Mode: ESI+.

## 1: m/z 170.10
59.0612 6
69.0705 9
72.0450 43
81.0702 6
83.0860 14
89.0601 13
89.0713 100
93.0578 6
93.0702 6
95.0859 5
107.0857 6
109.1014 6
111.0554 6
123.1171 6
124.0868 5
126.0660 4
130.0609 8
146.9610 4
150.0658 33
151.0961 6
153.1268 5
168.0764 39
Small ions: 123.1171 C9H15+, 109.1014 C8H13+, 107.0857 C8H11+, 95.0859 C7H11+, 93.0702 C7H9+, 89.0713 C3H9N2O+, 83.0860 C6H11+, 81.0702 C6H9+, 69.0705 C5H9+. Elutes at 14.5 min.

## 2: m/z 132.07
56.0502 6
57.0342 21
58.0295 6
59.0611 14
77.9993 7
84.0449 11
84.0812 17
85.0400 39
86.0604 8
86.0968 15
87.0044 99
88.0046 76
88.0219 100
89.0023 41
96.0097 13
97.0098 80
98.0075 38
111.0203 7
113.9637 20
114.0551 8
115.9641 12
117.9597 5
Small ions: 86.0968 C5H12N+. Elutes at 14.5 min.

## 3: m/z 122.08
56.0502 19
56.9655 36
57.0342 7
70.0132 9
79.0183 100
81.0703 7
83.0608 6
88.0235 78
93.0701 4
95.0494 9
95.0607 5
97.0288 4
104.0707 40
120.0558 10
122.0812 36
Small ions: 104.0707 C4H10NO2+. Elutes at 14.6 min.

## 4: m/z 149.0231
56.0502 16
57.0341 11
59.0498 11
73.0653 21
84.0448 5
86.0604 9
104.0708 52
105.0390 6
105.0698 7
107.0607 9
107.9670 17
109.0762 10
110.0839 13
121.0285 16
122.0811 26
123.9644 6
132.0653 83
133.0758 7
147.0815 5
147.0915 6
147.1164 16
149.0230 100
Small ions: 86.0604 C4H8NO+, 84.0448 C4H6NO+, 57.0341 C3H5O+. Elutes at 14.6 min.

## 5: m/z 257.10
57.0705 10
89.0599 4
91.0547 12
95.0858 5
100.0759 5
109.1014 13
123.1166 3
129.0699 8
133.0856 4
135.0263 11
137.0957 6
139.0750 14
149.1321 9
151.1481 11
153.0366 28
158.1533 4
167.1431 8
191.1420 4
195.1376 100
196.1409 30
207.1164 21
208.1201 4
Small ions: 129.0699 C10H9+, 100.0759 C5H10NO+, 95.0858 C7H11+, 91.0547 C7H7+, 57.0705 C4H9+. Elutes at 14.6 min.

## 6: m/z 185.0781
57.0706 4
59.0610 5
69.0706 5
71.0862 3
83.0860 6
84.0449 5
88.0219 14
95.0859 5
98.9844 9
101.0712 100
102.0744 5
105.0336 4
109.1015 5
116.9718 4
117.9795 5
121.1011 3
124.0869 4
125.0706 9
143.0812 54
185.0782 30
Small ions: 83.0860 C6H11+, 69.0706 C5H9+. Elutes at 14.6 min.

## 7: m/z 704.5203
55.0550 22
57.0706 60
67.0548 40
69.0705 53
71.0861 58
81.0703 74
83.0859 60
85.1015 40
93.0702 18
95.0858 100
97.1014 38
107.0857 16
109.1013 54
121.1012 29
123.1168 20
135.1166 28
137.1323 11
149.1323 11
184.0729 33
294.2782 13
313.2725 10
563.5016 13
Small ions: 137.1323 C10H17+, 135.1166 C10H15+, 123.1168 C9H15+, 121.1012 C9H13+, 109.1013 C8H13+, 107.0857 C8H11+, 97.1014 C7H13+, 95.0858 C7H11+, 93.0702 C7H9+, 85.1015 C6H13+, 83.0859 C6H11+, 81.0703 C6H9+, 71.0861 C5H11+, 69.0705 C5H9+, 67.0548 C5H7+, 57.0706 C4H9+. Elutes at 14.6 min.

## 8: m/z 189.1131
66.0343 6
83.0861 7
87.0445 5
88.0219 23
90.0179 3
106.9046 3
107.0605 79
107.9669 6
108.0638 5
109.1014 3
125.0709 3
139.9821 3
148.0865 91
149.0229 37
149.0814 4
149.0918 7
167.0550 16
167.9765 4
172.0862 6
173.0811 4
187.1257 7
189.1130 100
Small ions: 107.0605 C6H7N2+, 87.0445 C4H7O2+, 83.0861 C6H11+, 66.0343 C4H4N+. Elutes at 14.7 min.

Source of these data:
Organism: Nostoc punctiforme
Instrument: Q Exactive
Preparation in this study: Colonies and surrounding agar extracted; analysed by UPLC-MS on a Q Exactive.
Run details: strain: ATCC 29133 (PCC 73102); extract: colony and surrounding agar; genotype: wild type; medium: BG11 agar (with nitrogen)
Dataset: Nostoc punctiforme ATCC 29133
